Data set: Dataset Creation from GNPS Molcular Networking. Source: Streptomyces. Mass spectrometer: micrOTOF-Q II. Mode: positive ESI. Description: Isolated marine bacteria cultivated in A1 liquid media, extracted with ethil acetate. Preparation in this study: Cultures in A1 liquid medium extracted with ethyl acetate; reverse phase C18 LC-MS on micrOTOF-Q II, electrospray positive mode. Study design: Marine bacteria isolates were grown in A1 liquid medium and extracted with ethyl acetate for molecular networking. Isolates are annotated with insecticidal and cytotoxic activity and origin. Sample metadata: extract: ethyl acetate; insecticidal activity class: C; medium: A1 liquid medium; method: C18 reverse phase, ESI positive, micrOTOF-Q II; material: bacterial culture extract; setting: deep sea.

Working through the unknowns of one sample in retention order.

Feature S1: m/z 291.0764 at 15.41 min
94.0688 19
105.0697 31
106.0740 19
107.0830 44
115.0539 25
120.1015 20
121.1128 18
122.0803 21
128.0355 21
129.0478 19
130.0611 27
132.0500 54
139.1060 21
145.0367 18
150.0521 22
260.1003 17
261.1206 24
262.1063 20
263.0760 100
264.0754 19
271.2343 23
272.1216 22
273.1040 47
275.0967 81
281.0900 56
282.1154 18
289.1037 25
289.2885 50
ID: By mass alone: 122.0803 C4H12NO3+, 120.1015 C5H14NO2+, 115.0539 C9H7+, 105.0697 C8H9+.

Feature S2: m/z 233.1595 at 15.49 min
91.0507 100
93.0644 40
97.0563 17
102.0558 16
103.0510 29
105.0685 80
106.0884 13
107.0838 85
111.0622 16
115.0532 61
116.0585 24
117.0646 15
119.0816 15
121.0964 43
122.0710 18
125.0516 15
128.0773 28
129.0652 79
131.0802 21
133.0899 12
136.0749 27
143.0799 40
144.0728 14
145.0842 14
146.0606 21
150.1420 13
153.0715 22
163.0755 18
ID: By mass alone: 131.0802 C5H11N2O2+, 117.0646 C4H9N2O2+.

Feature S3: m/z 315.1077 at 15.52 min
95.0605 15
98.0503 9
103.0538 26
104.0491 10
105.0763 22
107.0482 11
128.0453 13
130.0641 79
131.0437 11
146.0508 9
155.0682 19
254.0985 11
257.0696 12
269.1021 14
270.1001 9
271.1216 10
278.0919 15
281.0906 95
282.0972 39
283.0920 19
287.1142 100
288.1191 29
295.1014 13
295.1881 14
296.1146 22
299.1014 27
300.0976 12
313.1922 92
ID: Precursor loses HF to 295.1014, CH2O2 to 269.1021. By mass alone: 130.0641 C9H8N+, 104.0491 C7H6N+, 103.0538 C8H7+, 95.0605 C5H7N2+. Commonly read as 130.0641 (indole methylene), though other structures fit.

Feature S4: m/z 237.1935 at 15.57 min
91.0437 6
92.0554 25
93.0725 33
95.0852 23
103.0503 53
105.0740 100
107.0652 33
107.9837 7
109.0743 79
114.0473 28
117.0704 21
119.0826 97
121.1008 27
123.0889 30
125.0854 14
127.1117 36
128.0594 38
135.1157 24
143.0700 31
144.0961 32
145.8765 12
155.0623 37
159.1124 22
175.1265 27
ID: By mass alone: 135.1157 C10H15+, 127.1117 C8H15O+.

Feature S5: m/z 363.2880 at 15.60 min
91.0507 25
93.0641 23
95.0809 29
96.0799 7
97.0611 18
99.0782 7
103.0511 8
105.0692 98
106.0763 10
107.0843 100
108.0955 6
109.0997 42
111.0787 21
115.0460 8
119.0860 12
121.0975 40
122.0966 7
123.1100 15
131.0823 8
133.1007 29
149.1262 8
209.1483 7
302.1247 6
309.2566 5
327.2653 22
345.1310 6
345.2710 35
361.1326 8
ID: Ion formula probably C23H39O3+. A better scan would help confirm this. Estimated probability 0.89.
Structure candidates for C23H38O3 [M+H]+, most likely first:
Norlithocholic acid, CC(CC(=O)O)C1CCC2C3CCC4CC(O)CCC4(C)C3CCC12C 0.09
CC1(C)OCC(C2(C)CCC3(C)C(CC=C4C3CCCC4(C)CO)C2)O1 0.05
CC1CC2C(CCC3(C)C2CC2(CC2)C3(C)O)C2(C)CCC(O)CC12O 0.05
other 0.81

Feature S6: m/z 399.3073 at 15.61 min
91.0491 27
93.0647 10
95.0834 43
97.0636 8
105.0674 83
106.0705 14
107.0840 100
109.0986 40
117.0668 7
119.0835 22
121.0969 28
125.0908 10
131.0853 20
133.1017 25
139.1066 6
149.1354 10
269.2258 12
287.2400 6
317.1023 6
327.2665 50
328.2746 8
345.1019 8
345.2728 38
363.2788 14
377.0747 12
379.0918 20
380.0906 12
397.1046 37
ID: Precursor loses 3 H2O to 345.2728. By mass alone: 133.1017 C10H13+, 131.0853 C10H11+.

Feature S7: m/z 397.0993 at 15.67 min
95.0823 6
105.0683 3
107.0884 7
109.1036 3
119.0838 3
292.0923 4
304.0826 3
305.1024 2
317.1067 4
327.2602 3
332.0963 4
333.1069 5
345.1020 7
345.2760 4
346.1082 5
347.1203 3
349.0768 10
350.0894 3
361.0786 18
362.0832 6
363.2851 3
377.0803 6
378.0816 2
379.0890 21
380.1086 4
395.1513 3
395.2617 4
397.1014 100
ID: Precursor loses H2O to 379.0890, 2 H2O to 361.0786.

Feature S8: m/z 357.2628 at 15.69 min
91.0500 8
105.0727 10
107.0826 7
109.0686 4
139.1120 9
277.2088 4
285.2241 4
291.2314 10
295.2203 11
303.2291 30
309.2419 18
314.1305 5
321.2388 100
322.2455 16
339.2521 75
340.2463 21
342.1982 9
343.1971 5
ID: Likely formula C20H36O5 ([M+H]+, ion C20H37O5+). Estimated probability 0.83.

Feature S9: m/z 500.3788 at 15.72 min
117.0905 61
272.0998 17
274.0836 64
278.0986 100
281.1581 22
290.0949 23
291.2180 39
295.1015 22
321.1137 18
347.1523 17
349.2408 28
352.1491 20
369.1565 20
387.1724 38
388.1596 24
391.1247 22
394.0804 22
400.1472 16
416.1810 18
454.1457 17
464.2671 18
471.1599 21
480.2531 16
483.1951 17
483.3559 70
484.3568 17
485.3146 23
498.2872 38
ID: Ion formula probably C24H54NO9+. The call may need more than this one scan. Some main peaks are unassigned, so the spectrum may be mixed.

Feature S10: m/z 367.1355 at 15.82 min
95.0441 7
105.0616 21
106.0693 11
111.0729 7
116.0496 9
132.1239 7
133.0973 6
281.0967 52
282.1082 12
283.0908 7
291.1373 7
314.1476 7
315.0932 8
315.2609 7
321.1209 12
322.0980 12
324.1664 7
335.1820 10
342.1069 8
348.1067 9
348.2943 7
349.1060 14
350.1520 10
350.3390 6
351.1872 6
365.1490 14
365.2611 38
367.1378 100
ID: By mass alone: 116.0496 C8H6N+.

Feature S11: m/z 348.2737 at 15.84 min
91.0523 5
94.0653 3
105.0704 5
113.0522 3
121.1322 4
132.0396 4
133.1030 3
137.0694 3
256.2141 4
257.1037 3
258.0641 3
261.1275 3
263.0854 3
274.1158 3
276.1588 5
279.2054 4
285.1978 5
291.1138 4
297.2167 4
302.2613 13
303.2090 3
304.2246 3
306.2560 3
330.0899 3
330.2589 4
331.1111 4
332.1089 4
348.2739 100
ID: Ion formula probably C18H38NO5+. The call may need more than this one scan.

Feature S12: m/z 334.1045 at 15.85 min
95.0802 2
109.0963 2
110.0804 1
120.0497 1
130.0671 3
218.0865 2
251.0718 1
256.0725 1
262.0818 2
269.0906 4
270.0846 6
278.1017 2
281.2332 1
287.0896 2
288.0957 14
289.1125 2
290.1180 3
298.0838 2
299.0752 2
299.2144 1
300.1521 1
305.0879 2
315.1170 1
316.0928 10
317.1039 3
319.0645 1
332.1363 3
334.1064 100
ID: Precursor loses H2O to 316.0928, 2 H2O to 298.0838.

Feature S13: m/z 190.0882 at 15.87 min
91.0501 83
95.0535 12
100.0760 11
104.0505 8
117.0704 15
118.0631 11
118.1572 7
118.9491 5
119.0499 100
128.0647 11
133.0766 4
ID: By mass alone: 117.0704 C9H9+, 100.0760 C5H10NO+.

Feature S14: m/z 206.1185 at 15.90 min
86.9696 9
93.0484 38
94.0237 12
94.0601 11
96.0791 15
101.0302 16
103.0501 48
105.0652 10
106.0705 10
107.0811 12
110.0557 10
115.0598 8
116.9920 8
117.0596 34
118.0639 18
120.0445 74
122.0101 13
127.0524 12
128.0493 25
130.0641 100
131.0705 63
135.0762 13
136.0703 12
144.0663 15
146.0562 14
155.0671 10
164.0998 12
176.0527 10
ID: Ion formula probably C12H16NO2+. Some main peaks are unassigned, so the spectrum may be mixed.

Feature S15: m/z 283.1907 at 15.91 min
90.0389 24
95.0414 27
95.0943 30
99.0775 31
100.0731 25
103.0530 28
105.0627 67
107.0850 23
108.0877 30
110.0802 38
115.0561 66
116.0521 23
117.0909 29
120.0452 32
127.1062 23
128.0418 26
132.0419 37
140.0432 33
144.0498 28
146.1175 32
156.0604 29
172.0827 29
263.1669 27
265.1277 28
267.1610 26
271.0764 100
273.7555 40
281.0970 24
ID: By mass alone: 146.1175 C7H16NO2+, 107.0850 C8H11+.

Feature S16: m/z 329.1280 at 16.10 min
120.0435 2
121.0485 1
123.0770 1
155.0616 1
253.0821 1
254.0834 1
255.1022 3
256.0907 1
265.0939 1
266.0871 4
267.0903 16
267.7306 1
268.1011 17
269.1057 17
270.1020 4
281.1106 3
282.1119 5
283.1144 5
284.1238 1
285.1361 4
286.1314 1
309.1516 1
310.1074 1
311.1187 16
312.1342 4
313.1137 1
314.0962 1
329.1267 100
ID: Ion formula probably C21H17N2O2+. Estimated probability 0.60.
Structure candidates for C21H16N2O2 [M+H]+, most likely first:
Cc1cc(-c2c[nH]c3ncc(-c4ccccc4)cc23)ccc1C(=O)O 0.09
2-[3-(acridin-9-ylamino)phenyl]acetic acid, O=C(O)Cc1cccc(Nc2c3ccccc3nc3ccccc23)c1 0.07
2-[4-(acridin-9-ylamino)phenyl]acetic acid, O=C(O)Cc1ccc(Nc2c3ccccc3nc3ccccc23)cc1 0.06
other 0.78

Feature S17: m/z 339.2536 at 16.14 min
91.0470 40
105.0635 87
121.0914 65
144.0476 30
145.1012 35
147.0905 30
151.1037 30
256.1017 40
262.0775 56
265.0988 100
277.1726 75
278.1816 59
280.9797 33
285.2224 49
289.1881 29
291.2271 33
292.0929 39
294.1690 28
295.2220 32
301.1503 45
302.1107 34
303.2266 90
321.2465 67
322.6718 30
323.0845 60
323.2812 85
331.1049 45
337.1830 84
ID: Precursor loses 3 H2O to 285.2224. By mass alone: 147.0905 C9H11N2+.

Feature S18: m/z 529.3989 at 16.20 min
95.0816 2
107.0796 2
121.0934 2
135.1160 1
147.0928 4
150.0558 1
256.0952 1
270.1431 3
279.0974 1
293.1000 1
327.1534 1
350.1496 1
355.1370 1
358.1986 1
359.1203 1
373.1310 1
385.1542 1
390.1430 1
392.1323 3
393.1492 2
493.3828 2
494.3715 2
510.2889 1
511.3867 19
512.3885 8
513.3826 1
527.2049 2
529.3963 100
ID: Fragment formulas: 511.3867 C32H51N2O3+, 358.1986 C21H28NO4+, 256.0952 C15H14NO3+, 135.1160 C10H15+. Ion formula probably C32H53N2O4+.

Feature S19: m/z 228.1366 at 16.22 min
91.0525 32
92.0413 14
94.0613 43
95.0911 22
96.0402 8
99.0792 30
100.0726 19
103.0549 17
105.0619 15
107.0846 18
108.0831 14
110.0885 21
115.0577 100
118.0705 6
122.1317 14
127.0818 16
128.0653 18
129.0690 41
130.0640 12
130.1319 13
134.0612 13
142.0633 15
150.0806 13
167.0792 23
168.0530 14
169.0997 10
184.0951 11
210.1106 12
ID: By mass alone: 130.0640 C9H8N+, 129.0690 C10H9+, 107.0846 C8H11+, 103.0549 C8H7+.
